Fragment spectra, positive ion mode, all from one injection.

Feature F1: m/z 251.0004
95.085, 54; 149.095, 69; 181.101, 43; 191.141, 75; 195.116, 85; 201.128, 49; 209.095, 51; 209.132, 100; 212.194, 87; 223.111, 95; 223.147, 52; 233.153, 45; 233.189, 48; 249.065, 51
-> Ion formula probably C6H14Cl2O4P+. A better scan would help confirm this. Elutes at 8.1 min.

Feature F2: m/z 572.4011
56.032, 4; 59.049, 21 = C3H7O+; 67.031, 4; 98.878, 5; 103.075, 12 = C5H11O2+; 131.070, 100 = C6H11O3+; 163.214, 4; 207.006, 4; 308.254, 5; 368.038, 5; 371.031, 4; 438.089, 5; 521.674, 4; 530.916, 5
-> C27H58NO11+; most likely C27H54O11 as [M+NH4]+. No structure assigned. A better scan would help confirm this. Elutes at 7.8 min.
Candidates for C27H54O11 [M+NH4]+, with the chance of each: 0.19 CC(O)COC(C)COC(C)COC(C)COC(C)COC(C)COC(C)COC(C)COC(C)C(=O)O (in silico); 0.06 CC(O)COC(C)COC(C)COC(C)C(=O)OC(C)COC(C)COC(C)COC(C)COC(C)CO; 0.03 CC(O)COC(C)COC(C)COC(C)COC(C)COC(C)COC(C)COC(C)COCCC(=O)O; 0.72 something else

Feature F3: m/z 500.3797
57.069, 6 = C4H9+; 71.085, 20 = C5H11+; 89.059, 100 = C4H9O2+; 93.069, 7 = C7H9+; 95.085, 6 = C7H11+; 107.070, 8 = C4H11O3+; 119.085, 6 = C9H11+; 129.054, 7 = C6H9O3+; 131.085, 9 = C10H11+; 133.085, 96 = C6H13O3+; 145.101, 7 = C11H13+; 177.112, 25 = C8H17O4+; 201.184, 6 = C12H25O2+; 359.257, 46
-> [M+NH4]+ of C24H50O9; best candidate, uncertain: CCCCCCCCOCCOCCOCCOCCOCCOCCOCCOCCO. Likely class: Organooxygen compounds. Elutes at 8.6 min.
Candidates for C24H50O9 [M+NH4]+, with the chance of each: 0.60 CCCCCCCCOCCOCCOCCOCCOCCOCCOCCOCCO; 0.40 something else

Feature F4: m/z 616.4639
59.049, 64 = C3H7O+; 89.059, 24 = C4H9O2+ from *COC(C)CO; 97.065, 3; 115.075, 11 = C6H11O2+; 117.090, 100 = C6H13O2+; 119.022, 4; 133.085, 31 = C6H13O3+; 137.094, 6; 175.132, 30 = C9H19O3+; 177.113, 8; 233.175, 7; 284.093, 5; 478.165, 4; 613.505, 4
-> [M+NH4]+ of C30H62O11, probably PPG (10), CC(O)COC(C)COC(C)COC(C)COC(C)COC(C)COC(C)COC(C)COC(C)COC(C)CO. Likely class: Organooxygen compounds. Elutes at 8.2 min.
Candidates for C30H62O11 [M+NH4]+, with the chance of each: 0.77 PPG (10), CC(O)COC(C)COC(C)COC(C)COC(C)COC(C)COC(C)COC(C)COC(C)COC(C)CO; 0.06 CC(O)COC(C)COC(C)COC(C)COC(C)COCC(C)OCC(C)OCC(C)OCC(C)OCC(C)O; 0.17 something else

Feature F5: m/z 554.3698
89.059, 13; 97.064, 23 = C6H9O+; 109.101, 11 = C8H13+; 111.116, 12 = C8H15+; 115.075, 81 = C6H11O2+; 123.080, 14 = C8H11O+; 123.116, 12 = C9H15+; 133.086, 15; 158.117, 92 = C8H16NO2+; 171.101, 20 = C9H15O3+; 200.237, 100 = C13H30N+; 303.230, 28 = C20H31O2+; 518.288, 11; 536.336, 14
-> C30H52NO8+; most likely C30H51NO8 as [M+H]+. No structure assigned. Elutes at 8.4 min.
Candidates for C30H51NO8 [M+H]+, with the chance of each: 0.12 CCC1OC(=O)CC(O)C(C)C(OC2OC(C)CC(N(C)C)C2O)C(C)CC(C)C(=O)C=CC2(C)OC2C1C; 0.07 Izenamicin B2, CCC1OC(=O)CC(O)C(C)C(OC2OC(C)CC(N(C)C)C2O)C(C)CC(C)C(=O)C=CC(C)=CC1CO; 0.04 CCC1OC(=O)C(C)=CC(C)C(OC2OC(C)CC(N(C)C)C2O)C(C)(OC)CC(C)C(=O)C(C)=CC1(C)O; 0.03 CCC1OC(=O)C(C)C(O)C(C)C(OC2OC(C)CC(N(C)C)C2O)C(C)(OC)CC(C)=C2OC1(C)C=C2C; 0.74 something else

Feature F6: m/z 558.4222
57.034, 7 = C3H5O+; 59.049, 63 = C3H7O+; 99.080, 6 = C6H11O+; 115.075, 19 = C6H11O2+; 117.091, 100 = C6H13O2+; 157.123, 6 = C9H17O2+; 158.118, 8 = C8H16NO2+; 175.132, 36 = C9H19O3+; 233.175, 9 = C12H25O4+
-> [M+NH4]+ of C27H56O10, probably PPG (9), CC(O)COC(C)COC(C)COC(C)COC(C)COC(C)COC(C)COC(C)COC(C)CO. Elutes at 7.8 min.
Candidates for C27H56O10 [M+NH4]+, with the chance of each: 0.85 PPG (9), CC(O)COC(C)COC(C)COC(C)COC(C)COC(C)COC(C)COC(C)COC(C)CO; 0.15 something else

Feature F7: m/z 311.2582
69.069, 17 = C5H9+; 81.069, 19 = C6H9+; 83.085, 21 = C6H11+; 93.069, 7 = C7H9+; 95.085, 20 = C7H11+; 97.101, 21 = C7H13+; 107.085, 8 = C8H11+; 109.101, 11 = C8H13+; 111.116, 8 = C8H15+; 121.101, 23 = C9H13+ loss of C10H22O3; 123.116, 8 = C9H15+ loss of C10H20O3; 135.116, 20 = C10H15+ loss of C9H20O3; 149.132, 11 = C11H17+ loss of C8H18O3; 311.257, 100 = C19H35O3+ (precursor)
-> C19H35O3+; most likely C19H36O4 as [M+H-H2O]+. No structure assigned. Elutes at 8.7 min.

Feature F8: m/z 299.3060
268.263, 100 = C17H34NO+ loss of CH5N; 269.266, 13; 282.279, 15 = C18H36NO+ loss of NH3; 299.305, 20 = C18H39N2O+ (precursor)
-> Tentatively N-[3-(methylamino)propyl]tetradecanamide, CCCCCCCCCCCCCC(=O)NCCCNC or a related isomer (C18H38N2O, [M+H]+). Elutes at 8.8 min.
Candidates for C18H38N2O [M+H]+, with the chance of each: 0.50 N-[3-(methylamino)propyl]tetradecanamide, CCCCCCCCCCCCCC(=O)NCCCNC; 0.50 something else

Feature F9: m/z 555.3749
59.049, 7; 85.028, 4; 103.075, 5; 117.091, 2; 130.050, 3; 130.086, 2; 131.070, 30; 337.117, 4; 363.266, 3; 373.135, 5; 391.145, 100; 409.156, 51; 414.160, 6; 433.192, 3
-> Ion formula probably C27H55O11+. A better scan would help confirm this. Some main peaks are unassigned, so the spectrum may be mixed. Elutes at 7.8 min.

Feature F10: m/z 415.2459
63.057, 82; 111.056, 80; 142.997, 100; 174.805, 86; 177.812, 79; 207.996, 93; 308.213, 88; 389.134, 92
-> The ion is C18H40O8P+. A better scan would help confirm this. Elutes at 8.1 min.

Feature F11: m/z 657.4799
57.033, 8 = C3H5O+; 59.049, 100 = C3H7O+; 81.069, 4; 97.064, 6 = C6H9O+; 99.080, 14 = C6H11O+; 108.024, 4; 112.047, 4; 115.075, 17 = C6H11O2+; 117.090, 78 = C6H13O2+; 157.121, 9 = C9H17O2+; 175.132, 18 = C9H19O3+; 327.357, 4; 617.044, 5; 646.547, 4
-> [M+H]+ of C33H68O12, probably PPG (11), CC(O)COC(C)COC(C)COC(C)COC(C)COC(C)COC(C)COC(C)COC(C)COC(C)COC(C)CO. Likely class: Organooxygen compounds. Elutes at 8.7 min.
Candidates for C33H68O12 [M+H]+, with the chance of each: 0.90 PPG (11), CC(O)COC(C)COC(C)COC(C)COC(C)COC(C)COC(C)COC(C)COC(C)COC(C)COC(C)CO; 0.10 something else

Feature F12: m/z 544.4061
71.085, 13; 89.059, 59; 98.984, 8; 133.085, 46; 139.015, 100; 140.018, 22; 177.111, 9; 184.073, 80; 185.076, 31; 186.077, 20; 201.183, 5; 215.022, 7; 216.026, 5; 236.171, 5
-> Fragments with one fitting formula: 133.085 C6H13O3+, 89.059 C4H9O2+, 71.085 C5H11+. Elutes at 8.7 min.

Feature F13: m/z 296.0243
214.041, 10 = C13H9ClN+ loss of CH3ClO2; 215.049, 100 = C13H10ClN+•; 250.018, 55 = C13H10Cl2N+ loss of CH2O2; 278.013, 4
-> [M+H]+ of C14H11Cl2NO2, probably Diclofenac, O=C(O)Cc1ccccc1Nc1c(Cl)cccc1Cl. Likely class: Benzene and substituted derivatives. Elutes at 8.6 min.
Candidates for C14H11Cl2NO2 [M+H]+, with the chance of each: 0.80 Diclofenac, O=C(O)Cc1ccccc1Nc1c(Cl)cccc1Cl; 0.05 2-[3-amino-2-(2,6-dichlorophenyl)phenyl]acetic acid, Nc1cccc(CC(=O)O)c1-c1c(Cl)cccc1Cl; 0.15 something else

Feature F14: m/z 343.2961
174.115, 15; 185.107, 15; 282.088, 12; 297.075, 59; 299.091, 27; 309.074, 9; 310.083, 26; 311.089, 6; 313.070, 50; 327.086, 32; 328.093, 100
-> The ion is C19H39N2O3+. A better scan would help confirm this. Elutes at 7.9 min.

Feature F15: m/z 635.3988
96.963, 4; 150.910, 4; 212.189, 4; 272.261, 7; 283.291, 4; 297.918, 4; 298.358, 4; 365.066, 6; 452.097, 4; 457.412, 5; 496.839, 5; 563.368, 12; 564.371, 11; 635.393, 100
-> The ion is C30H60NaO12+. This ion alone may not settle the call. Elutes at 8.2 min.

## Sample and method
Source given for the study: environmental samples
Mass spectrometer: LTQ Orbitrap Elite
Sample: material: seawater or river water; latitude and longitude as deposited: 32.55 N, 117.08 W; extract: PPL solid-phase extraction; setting: river water (Tijuana River); method: LC-MS/MS positive mode, LTQ Orbitrap Elite; site: Tijuana River
Study: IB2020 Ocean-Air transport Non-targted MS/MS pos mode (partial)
